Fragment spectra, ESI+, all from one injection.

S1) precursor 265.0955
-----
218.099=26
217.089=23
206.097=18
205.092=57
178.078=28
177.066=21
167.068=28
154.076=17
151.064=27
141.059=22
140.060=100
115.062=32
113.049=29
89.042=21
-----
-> Ion formula C16H13N2O2+; adduct and structure open. This scan alone may not settle the call. tR 1.2 min.

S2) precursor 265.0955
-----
218.078=54
217.074=43 = C15H9N2+ loss of CH4O2
206.083=34
205.074=100 = C14H9N2+ loss of C2H4O2
177.055=29
152.060=32
141.058=31
140.048=75 = C10H6N+ loss of C6H7NO2
127.052=30 = C10H7+ loss of C6H6N2O2
116.050=28 = C8H6N+ loss of C8H7NO2
115.050=39 = C4H7N2O2+ loss of C12H6
114.033=32
113.038=34 = C9H5+ loss of C7H8N2O2
89.037=27
-----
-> Best ion formula, uncertain: C16H13N2O2+. tR 1.3 min.
Ranked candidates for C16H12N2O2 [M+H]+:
  0.47 Perlolyrine, OCc1ccc(-c2nccc3c2[nH]c2ccccc23)o1
  0.53 none of these

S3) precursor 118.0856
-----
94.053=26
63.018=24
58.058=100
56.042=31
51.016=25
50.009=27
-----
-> Ion formula C5H12NO2+; adduct and structure open. This scan alone may not settle the call. Much of the strong signal is not assigned to this ion. tR 1.3 min.

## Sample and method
Organism or sample type: Antarctic bacteria
Mass spectrometer: Agilent QTOF
Preparation in this study: In situ ethyl acetate extraction of 7-day cultures at 15 °C, dried, resuspended in methanol; 1 µL on Zorbax C8 RRHD column, water/acetonitrile gradient, Agilent QTOF MS/MS at 20 eV.
Sample metadata: medium: ISP4
Data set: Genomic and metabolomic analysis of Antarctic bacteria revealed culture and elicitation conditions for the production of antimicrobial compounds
